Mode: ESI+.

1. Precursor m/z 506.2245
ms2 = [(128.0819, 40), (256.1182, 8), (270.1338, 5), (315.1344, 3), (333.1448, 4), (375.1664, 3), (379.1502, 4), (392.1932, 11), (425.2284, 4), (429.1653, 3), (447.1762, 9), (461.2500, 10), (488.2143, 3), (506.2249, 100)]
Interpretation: Likely formula C23H31N5O8 ([M+H]+, ion C23H32N5O8+). (p = 0.88). Retention time: 2.3 min.
Peak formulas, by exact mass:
  m/z 506.2249 C23H32N5O8+ (precursor)
  m/z 488.2143 C23H30N5O7+
  m/z 447.1762 C22H27N2O8+
  m/z 429.1653 C22H25N2O7+
  m/z 392.1932 C18H26N5O5+
  m/z 379.1502 C18H23N2O7+
  m/z 375.1664 C18H23N4O5+
  m/z 333.1448 C17H21N2O5+
  m/z 315.1344 C17H19N2O4+
  m/z 270.1338 C13H20NO5+
  m/z 256.1182 C12H18NO5+
  m/z 128.0819 C5H10N3O+

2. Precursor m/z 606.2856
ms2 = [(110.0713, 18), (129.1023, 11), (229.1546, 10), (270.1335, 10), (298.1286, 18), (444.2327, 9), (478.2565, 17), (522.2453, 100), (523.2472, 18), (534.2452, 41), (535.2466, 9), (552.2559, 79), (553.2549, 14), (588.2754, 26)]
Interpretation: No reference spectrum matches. No formula scored well. Mass differences fit H2O to 588.2754, 3 H2O to 552.2559. Small ions: 129.1023 C6H13N2O+, 110.0713 C5H8N3+. Retention time: 2.2 min.

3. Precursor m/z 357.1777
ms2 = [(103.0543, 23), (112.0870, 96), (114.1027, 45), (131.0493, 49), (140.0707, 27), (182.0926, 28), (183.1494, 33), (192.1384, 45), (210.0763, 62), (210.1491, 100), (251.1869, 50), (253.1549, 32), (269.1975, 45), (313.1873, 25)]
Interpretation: Likely formula C15H24N4O6 ([M+H]+, ion C15H25N4O6+). A better scan would help confirm this. (p = 0.78). Retention time: 2.1 min.
Peak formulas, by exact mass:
  m/z 313.1873 C14H25N4O4+
  m/z 269.1975 C13H25N4O2+
  m/z 253.1549 C13H21N2O3+
  m/z 251.1869 C13H23N4O+
  m/z 210.1491 C12H20NO2+
  m/z 210.0763 C10H12NO4+
  m/z 192.1384 C12H18NO+
  m/z 183.1494 C10H19N2O+
  m/z 182.0926 C8H12N3O2+
  m/z 140.0707 C7H10NO2+
  m/z 131.0493 C9H7O+
  m/z 114.1027 C5H12N3+
  m/z 112.0870 C5H10N3+
  m/z 103.0543 C8H7+

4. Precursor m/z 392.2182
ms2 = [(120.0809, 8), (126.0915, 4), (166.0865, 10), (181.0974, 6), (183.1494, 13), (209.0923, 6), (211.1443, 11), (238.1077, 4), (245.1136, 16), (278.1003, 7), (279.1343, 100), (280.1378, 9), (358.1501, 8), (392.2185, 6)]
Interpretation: [M+H]+ of C20H29N3O5; a weak lead is Ile-Pro-Tyr, CCC(C)C(N)C(=O)N1CCCC1C(=O)NC(Cc1ccc(O)cc1)C(=O)O or something close to it. (p = 0.52). Retention time: 2.1 min.
Structure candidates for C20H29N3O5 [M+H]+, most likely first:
  0.15 Ile-Pro-Tyr, CCC(C)C(N)C(=O)N1CCCC1C(=O)NC(Cc1ccc(O)cc1)C(=O)O
  0.11 Leu-Pro-Tyr, CC(C)CC(N)C(=O)N1CCCC1C(=O)NC(Cc1ccc(O)cc1)C(=O)O
  0.74 not listed
Peak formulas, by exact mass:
  m/z 392.2185 C20H30N3O5+ (precursor)
  m/z 279.1343 C14H19N2O4+
  m/z 245.1136 C10H17N2O5+
  m/z 238.1077 C12H16NO4+
  m/z 211.1443 C11H19N2O2+
  m/z 209.0923 C10H13N2O3+
  m/z 183.1494 C10H19N2O+
  m/z 181.0974 C9H13N2O2+
  m/z 166.0865 C9H12NO2+
  m/z 126.0915 C7H12NO+

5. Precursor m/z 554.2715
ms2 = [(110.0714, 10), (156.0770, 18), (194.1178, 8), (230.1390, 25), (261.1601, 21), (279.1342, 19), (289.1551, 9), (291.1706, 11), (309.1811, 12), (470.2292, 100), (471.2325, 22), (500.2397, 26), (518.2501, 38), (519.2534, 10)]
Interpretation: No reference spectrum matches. Ranked ion formulas (unconfirmed): C26H40N3O10+, score 0.70; C27H44N3O5S2+, score 0.18. If right, neutral C26H39N3O10, [M+H]+. If C26H40N3O10+: fragments: 518.2501 C26H36N3O8+, 500.2397 C26H34N3O7+, 470.2292 C25H32N3O6+, 309.1811 C16H25N2O4+, 291.1706 C16H23N2O3+, 289.1551 C16H21N2O3+, 279.1342 C14H19N2O4+, 261.1601 C15H21N2O2+, 230.1390 C11H20NO4+, 194.1178 C11H16NO2+, 156.0770 C6H10N3O2+, 110.0714 C5H8N3+. Mass differences fit 2 H2O to 518.2501, 3 H2O to 500.2397. Retention time: 2.2 min.

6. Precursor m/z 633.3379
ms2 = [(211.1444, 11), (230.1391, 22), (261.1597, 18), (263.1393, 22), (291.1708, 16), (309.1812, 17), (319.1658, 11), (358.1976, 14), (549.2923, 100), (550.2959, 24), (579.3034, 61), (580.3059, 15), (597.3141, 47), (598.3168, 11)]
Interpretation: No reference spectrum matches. No formula scored well. Retention time: 2.1 min.

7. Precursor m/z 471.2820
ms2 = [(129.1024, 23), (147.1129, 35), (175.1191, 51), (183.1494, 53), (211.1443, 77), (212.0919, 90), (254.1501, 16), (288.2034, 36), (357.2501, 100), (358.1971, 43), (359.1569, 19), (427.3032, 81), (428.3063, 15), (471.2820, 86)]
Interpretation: Likely formula C22H38N4O7 ([M+H]+, ion C22H39N4O7+). A better scan would help confirm this. (p = 0.76). Retention time: 2.2 min.
Peak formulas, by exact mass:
  m/z 471.2820 C22H39N4O7+ (precursor)
  m/z 359.1569 C14H23N4O7+
  m/z 358.1971 C16H28N3O6+
  m/z 357.2501 C17H33N4O4+
  m/z 254.1501 C12H20N3O3+
  m/z 212.0919 C10H14NO4+
  m/z 211.1443 C11H19N2O2+
  m/z 183.1494 C10H19N2O+
  m/z 175.1191 C6H15N4O2+
  m/z 147.1129 C6H15N2O2+
  m/z 129.1024 C6H13N2O+

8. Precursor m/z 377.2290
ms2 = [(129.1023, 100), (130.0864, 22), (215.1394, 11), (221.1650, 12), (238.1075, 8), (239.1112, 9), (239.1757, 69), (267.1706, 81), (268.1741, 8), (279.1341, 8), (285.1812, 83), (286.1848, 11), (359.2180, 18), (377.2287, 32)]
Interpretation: Likely formula C17H32N2O7 ([M+H]+, ion C17H33N2O7+). (p = 0.86). Retention time: 2.1 min.
Peak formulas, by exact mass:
  m/z 377.2287 C17H33N2O7+ (precursor)
  m/z 359.2180 C17H31N2O6+
  m/z 285.1812 C14H25N2O4+
  m/z 279.1341 C14H19N2O4+
  m/z 267.1706 C14H23N2O3+
  m/z 239.1757 C13H23N2O2+
  m/z 215.1394 C10H19N2O3+
  m/z 130.0864 C6H12NO2+
  m/z 129.1023 C6H13N2O+

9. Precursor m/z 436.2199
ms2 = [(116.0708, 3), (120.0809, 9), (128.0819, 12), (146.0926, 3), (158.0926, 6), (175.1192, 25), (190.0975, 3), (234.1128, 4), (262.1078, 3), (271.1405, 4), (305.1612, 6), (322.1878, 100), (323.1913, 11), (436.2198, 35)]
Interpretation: Tentative composition C20H30N5O6+. (p = 0.77). Retention time: 2.2 min.
Peak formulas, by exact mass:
  m/z 436.2198 C20H30N5O6+ (precursor)
  m/z 322.1878 C15H24N5O3+
  m/z 305.1612 C15H21N4O3+
  m/z 271.1405 C11H19N4O4+
  m/z 175.1192 C6H15N4O2+
  m/z 158.0926 C6H12N3O2+
  m/z 128.0819 C5H10N3O+

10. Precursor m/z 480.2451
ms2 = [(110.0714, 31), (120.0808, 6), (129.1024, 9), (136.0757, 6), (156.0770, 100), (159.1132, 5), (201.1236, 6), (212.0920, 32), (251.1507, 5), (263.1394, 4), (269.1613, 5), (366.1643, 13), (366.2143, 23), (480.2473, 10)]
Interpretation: Tentative composition C22H34N5O7+. (p = 0.75). Retention time: 2.3 min.
Peak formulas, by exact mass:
  m/z 480.2473 C22H34N5O7+ (precursor)
  m/z 366.2143 C17H28N5O4+
  m/z 269.1613 C12H21N4O3+
  m/z 263.1394 C14H19N2O3+
  m/z 251.1507 C12H19N4O2+
  m/z 212.0920 C10H14NO4+
  m/z 201.1236 C9H17N2O3+
  m/z 159.1132 C7H15N2O2+
  m/z 156.0770 C6H10N3O2+
  m/z 136.0757 C8H10NO+
  m/z 129.1024 C6H13N2O+
  m/z 110.0714 C5H8N3+

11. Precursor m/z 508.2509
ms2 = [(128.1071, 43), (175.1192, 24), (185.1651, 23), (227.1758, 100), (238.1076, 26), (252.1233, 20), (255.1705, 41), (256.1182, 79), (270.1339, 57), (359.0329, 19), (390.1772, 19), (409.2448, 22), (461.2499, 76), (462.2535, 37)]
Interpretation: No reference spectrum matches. Ranked ion formulas (unconfirmed): C21H38N3O11+, score 0.12. Small ions: 128.1071 C7H14NO+. Retention time: 2.3 min.

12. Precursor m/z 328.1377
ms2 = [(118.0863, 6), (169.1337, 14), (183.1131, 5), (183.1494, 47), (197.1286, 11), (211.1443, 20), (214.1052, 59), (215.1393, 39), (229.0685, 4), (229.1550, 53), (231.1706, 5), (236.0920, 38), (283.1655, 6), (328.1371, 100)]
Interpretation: Ion formula C13H23NNaO7+; adduct and structure open. Another ion of the same compound would help confirm this. Retention time: 2.2 min.

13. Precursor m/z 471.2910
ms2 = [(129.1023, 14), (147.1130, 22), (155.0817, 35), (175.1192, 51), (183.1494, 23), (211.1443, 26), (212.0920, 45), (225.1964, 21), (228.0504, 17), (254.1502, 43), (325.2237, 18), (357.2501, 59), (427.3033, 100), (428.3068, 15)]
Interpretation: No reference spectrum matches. No formula scored well. Small ions: 155.0817 C7H11N2O2+, 147.1130 C6H15N2O2+, 129.1023 C6H13N2O+. Retention time: 2.3 min.

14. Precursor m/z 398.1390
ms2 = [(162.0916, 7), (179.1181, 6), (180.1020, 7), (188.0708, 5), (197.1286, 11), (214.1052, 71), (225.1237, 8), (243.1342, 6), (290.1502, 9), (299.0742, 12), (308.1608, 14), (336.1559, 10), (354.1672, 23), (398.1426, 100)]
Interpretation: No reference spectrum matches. No formula scored well. Retention time: 2.3 min.

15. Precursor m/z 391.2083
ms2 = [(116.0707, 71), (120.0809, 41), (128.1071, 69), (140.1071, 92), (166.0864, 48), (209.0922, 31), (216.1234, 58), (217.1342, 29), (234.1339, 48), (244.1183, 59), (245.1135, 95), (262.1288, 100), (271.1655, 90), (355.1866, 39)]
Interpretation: Likely formula C17H30N2O8 ([M+H]+, ion C17H31N2O8+). A better scan would help confirm this. (p = 0.80). Retention time: 2.0 min.
Peak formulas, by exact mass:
  m/z 355.1866 C17H27N2O6+
  m/z 271.1655 C13H23N2O4+
  m/z 262.1288 C11H20NO6+
  m/z 245.1135 C10H17N2O5+
  m/z 244.1183 C11H18NO5+
  m/z 234.1339 C10H20NO5+
  m/z 216.1234 C10H18NO4+
  m/z 209.0922 C10H13N2O3+
  m/z 166.0864 C9H12NO2+
  m/z 140.1071 C8H14NO+
  m/z 128.1071 C7H14NO+
  m/z 116.0707 C5H10NO2+

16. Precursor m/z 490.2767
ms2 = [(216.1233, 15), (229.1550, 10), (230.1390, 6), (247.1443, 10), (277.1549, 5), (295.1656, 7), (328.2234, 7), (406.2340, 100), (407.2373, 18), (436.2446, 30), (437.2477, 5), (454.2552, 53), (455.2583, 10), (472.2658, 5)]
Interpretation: Tentative composition C22H40N3O9+. (p = 0.75). Retention time: 2.1 min.
Peak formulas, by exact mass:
  m/z 472.2658 C22H38N3O8+
  m/z 454.2552 C22H36N3O7+
  m/z 436.2446 C22H34N3O6+
  m/z 406.2340 C21H32N3O5+
  m/z 328.2234 C16H30N3O4+
  m/z 295.1656 C15H23N2O4+
  m/z 247.1443 C14H19N2O2+
  m/z 230.1390 C11H20NO4+
  m/z 229.1550 C11H21N2O3+
  m/z 216.1233 C10H18NO4+

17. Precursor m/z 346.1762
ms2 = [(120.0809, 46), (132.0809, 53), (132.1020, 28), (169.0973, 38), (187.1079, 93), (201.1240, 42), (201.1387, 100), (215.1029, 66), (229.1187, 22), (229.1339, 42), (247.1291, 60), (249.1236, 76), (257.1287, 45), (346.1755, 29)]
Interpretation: Tentative composition C18H24N3O4+. Another ion of the same compound would help confirm this. (p = 0.83). Retention time: 2.1 min.
Peak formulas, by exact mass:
  m/z 346.1755 C18H24N3O4+ (precursor)
  m/z 257.1287 C15H17N2O2+
  m/z 249.1236 C13H17N2O3+
  m/z 229.1339 C14H17N2O+
  m/z 229.1187 C10H17N2O4+
  m/z 215.1029 C9H15N2O4+
  m/z 201.1387 C13H17N2+
  m/z 201.1240 C9H17N2O3+
  m/z 187.1079 C8H15N2O3+
  m/z 169.0973 C8H13N2O2+
  m/z 132.1020 C6H14NO2+
  m/z 132.0809 C9H10N+

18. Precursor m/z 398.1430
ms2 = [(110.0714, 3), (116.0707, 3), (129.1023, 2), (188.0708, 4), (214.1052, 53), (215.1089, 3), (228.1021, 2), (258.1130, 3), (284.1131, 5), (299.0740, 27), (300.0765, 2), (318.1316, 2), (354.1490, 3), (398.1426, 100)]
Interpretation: Tentative composition C16H25NNaO9+. (p = 0.71). Retention time: 2.3 min.
Peak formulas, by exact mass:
  m/z 398.1426 C16H25NNaO9+ (precursor)
  m/z 299.0740 C11H16NaO8+
  m/z 284.1131 C13H18NO6+
  m/z 258.1130 C15H16NO3+
  m/z 228.1021 C14H14NO2+
  m/z 214.1052 C8H17NNaO4+
  m/z 188.0708 C11H10NO2+
  m/z 116.0707 C5H10NO2+

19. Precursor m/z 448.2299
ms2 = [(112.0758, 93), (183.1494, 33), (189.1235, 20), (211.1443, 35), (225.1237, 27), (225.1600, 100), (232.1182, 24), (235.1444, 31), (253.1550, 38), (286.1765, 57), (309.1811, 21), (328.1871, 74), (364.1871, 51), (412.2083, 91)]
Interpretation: Likely formula C19H33N3O9 ([M+H]+, ion C19H34N3O9+). (p = 0.81). Retention time: 2.2 min.
Peak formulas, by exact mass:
  m/z 412.2083 C19H30N3O7+
  m/z 364.1871 C18H26N3O5+
  m/z 328.1871 C15H26N3O5+
  m/z 309.1811 C16H25N2O4+
  m/z 286.1765 C13H24N3O4+
  m/z 253.1550 C13H21N2O3+
  m/z 235.1444 C13H19N2O2+
  m/z 232.1182 C10H18NO5+
  m/z 225.1600 C12H21N2O2+
  m/z 225.1237 C11H17N2O3+
  m/z 211.1443 C11H19N2O2+
  m/z 189.1235 C8H17N2O3+
  m/z 183.1494 C10H19N2O+
  m/z 112.0758 C6H10NO+

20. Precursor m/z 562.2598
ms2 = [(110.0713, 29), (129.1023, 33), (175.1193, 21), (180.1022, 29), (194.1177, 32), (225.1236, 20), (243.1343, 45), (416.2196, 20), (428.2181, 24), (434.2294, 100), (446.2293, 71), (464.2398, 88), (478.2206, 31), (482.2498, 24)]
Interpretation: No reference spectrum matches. Ranked ion formulas (unconfirmed): C24H40N3O12+, score 0.13. Small ions: 129.1023 C6H13N2O+, 110.0713 C5H8N3+. Retention time: 2.3 min.

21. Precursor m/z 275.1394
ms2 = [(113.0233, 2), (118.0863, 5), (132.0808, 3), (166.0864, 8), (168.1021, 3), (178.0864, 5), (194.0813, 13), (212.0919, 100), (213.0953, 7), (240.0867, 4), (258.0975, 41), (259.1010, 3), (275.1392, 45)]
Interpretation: Tentative composition C15H19N2O3+. A better scan would help confirm this. Much of the strong signal is not assigned to this ion. Retention time: 2.2 min.

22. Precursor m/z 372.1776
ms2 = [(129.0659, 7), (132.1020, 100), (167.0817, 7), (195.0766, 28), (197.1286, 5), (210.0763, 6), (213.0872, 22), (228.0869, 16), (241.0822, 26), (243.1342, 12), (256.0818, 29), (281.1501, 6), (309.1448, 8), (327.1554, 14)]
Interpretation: Likely formula C16H25N3O7 ([M+H]+, ion C16H26N3O7+). (p = 0.70). Retention time: 2.2 min.
Structure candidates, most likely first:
  0.05 Glu-Glu-Ile, CCC(C)C(NC(=O)C(CCC(=O)O)NC(=O)C(N)CCC(=O)O)C(=O)O as [M+H-H2O]+
  0.04 Glu-Glu-Leu, CC(C)CC(NC(=O)C(CCC(=O)O)NC(=O)C(N)CCC(=O)O)C(=O)O as [M+H-H2O]+
  0.04 CCC(C)C(NC(=O)C(CCC(=O)O)NC(=O)C1CCC(=O)N1)C(=O)O as [M+H]+ (in silico)
  0.87 not listed
Peak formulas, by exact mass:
  m/z 327.1554 C15H23N2O6+
  m/z 309.1448 C15H21N2O5+
  m/z 281.1501 C14H21N2O4+
  m/z 256.0818 C11H14NO6+
  m/z 243.1342 C11H19N2O4+
  m/z 241.0822 C10H13N2O5+
  m/z 228.0869 C10H14NO5+
  m/z 213.0872 C9H13N2O4+
  m/z 210.0763 C10H12NO4+
  m/z 197.1286 C10H17N2O2+
  m/z 195.0766 C9H11N2O3+
  m/z 167.0817 C8H11N2O2+
  m/z 132.1020 C6H14NO2+
  m/z 129.0659 C5H9N2O2+

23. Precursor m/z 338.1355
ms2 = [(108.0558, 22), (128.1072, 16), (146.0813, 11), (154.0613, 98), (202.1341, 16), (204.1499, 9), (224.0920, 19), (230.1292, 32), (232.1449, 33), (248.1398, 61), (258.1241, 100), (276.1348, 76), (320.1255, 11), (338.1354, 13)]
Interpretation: Tentative composition C15H20N3O6+. (p = 0.75). Retention time: 2.1 min.
Peak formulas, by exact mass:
  m/z 338.1354 C15H20N3O6+ (precursor)
  m/z 320.1255 C15H18N3O5+
  m/z 276.1348 C14H18N3O3+
  m/z 258.1241 C14H16N3O2+
  m/z 248.1398 C13H18N3O2+
  m/z 232.1449 C13H18N3O+
  m/z 230.1292 C13H16N3O+
  m/z 224.0920 C11H14NO4+
  m/z 204.1499 C12H18N3+
  m/z 202.1341 C12H16N3+
  m/z 154.0613 C6H8N3O2+
  m/z 146.0813 C6H12NO3+
  m/z 128.1072 C7H14NO+
  m/z 108.0558 C5H6N3+

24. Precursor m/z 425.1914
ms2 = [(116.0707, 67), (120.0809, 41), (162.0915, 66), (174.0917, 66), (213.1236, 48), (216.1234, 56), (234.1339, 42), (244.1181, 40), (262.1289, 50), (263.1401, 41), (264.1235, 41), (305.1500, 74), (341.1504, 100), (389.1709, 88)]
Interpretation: Likely formula C20H28N2O8 ([M+H]+, ion C20H29N2O8+). A better scan would help confirm this. (p = 0.73). Retention time: 2.4 min.
Structure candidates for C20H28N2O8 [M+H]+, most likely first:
  0.05 O=C(O)C(Cc1ccccc1)NC(=O)C1CCCN1CC(=O)C(O)C(O)C(O)CO (in silico)
  0.05 O=C(O)C(Cc1ccccc1)NC(=O)C1CCCN1CC1(O)OC(CO)C(O)C1O (in silico)
  0.90 not listed
Peak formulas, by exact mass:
  m/z 389.1709 C20H25N2O6+
  m/z 341.1504 C19H21N2O4+
  m/z 305.1500 C16H21N2O4+
  m/z 264.1235 C14H18NO4+
  m/z 263.1401 C14H19N2O3+
  m/z 262.1289 C11H20NO6+
  m/z 244.1181 C11H18NO5+
  m/z 234.1339 C10H20NO5+
  m/z 216.1234 C10H18NO4+
  m/z 213.1236 C10H17N2O3+
  m/z 174.0917 C11H12NO+
  m/z 162.0915 C10H12NO+
  m/z 116.0707 C5H10NO2+

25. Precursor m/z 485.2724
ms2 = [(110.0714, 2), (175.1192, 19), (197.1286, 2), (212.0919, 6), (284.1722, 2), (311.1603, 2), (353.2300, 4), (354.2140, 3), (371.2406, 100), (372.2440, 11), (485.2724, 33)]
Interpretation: Tentative composition C21H37N6O7+. (p = 0.59). Retention time: 2.1 min.
Peak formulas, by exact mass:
  m/z 485.2724 C21H37N6O7+ (precursor)
  m/z 371.2406 C16H31N6O4+
  m/z 212.0919 C10H14NO4+
  m/z 175.1192 C6H15N4O2+

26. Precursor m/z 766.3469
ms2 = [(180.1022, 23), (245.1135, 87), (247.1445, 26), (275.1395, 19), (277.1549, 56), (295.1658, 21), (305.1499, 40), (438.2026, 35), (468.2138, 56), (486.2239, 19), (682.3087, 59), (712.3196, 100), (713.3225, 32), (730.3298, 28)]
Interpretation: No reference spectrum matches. No formula scored well. Retention time: 2.1 min.

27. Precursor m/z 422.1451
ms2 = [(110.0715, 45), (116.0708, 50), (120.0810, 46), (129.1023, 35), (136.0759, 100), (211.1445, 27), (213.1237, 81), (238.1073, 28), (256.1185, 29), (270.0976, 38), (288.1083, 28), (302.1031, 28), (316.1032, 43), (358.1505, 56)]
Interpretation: Tentative composition C20H24NO9+. Another ion of the same compound would help confirm this. (p = 0.75). Retention time: 2.3 min.
Peak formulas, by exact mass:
  m/z 316.1032 C13H18NO8+
  m/z 302.1031 C16H16NO5+
  m/z 288.1083 C12H18NO7+
  m/z 270.0976 C12H16NO6+
  m/z 256.1185 C12H18NO5+
  m/z 238.1073 C12H16NO4+
  m/z 136.0759 C8H10NO+
  m/z 116.0708 C5H10NO2+

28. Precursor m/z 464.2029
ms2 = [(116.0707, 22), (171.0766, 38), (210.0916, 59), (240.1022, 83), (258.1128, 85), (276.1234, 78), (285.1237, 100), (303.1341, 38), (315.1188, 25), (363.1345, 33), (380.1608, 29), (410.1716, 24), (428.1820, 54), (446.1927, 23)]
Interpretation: Likely formula C22H29N3O8 ([M+H]+, ion C22H30N3O8+). (p = 0.90). Retention time: 2.3 min.
Peak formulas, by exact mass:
  m/z 446.1927 C22H28N3O7+
  m/z 428.1820 C22H26N3O6+
  m/z 410.1716 C22H24N3O5+
  m/z 380.1608 C21H22N3O4+
  m/z 363.1345 C21H19N2O4+
  m/z 315.1188 C13H19N2O7+
  m/z 303.1341 C16H19N2O4+
  m/z 285.1237 C16H17N2O3+
  m/z 276.1234 C15H18NO4+
  m/z 258.1128 C15H16NO3+
  m/z 240.1022 C15H14NO2+
  m/z 210.0916 C14H12NO+
  m/z 171.0766 C7H11N2O3+
  m/z 116.0707 C5H10NO2+

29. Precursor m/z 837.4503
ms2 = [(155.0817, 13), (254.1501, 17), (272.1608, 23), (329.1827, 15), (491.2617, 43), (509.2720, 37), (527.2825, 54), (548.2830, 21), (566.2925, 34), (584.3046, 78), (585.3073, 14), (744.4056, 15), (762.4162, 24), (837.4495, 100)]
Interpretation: Tentative composition C42H61N8O10+. Another ion of the same compound would help confirm this. (p = 0.57). Retention time: 2.3 min.
Peak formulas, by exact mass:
  m/z 837.4495 C42H61N8O10+ (precursor)
  m/z 762.4162 C40H56N7O8+
  m/z 584.3046 C25H42N7O9+
  m/z 548.2830 C25H38N7O7+
  m/z 527.2825 C23H39N6O8+
  m/z 509.2720 C23H37N6O7+
  m/z 272.1608 C12H22N3O4+
  m/z 254.1501 C12H20N3O3+
  m/z 155.0817 C7H11N2O2+

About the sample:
Sample origin: Bradyrhizobium sp. CF659
Acquired on: Q Exactive
Sample: material: culture supernatant; medium: R2A; strain: Bradyrhizobium sp. CF659; method: C18 reverse phase, positive mode, Q Exactive; extract: methanol-water (1:1)
Project: Populus trees 153 microbial isolates
Tags: Populus tree, Plant-microbiome
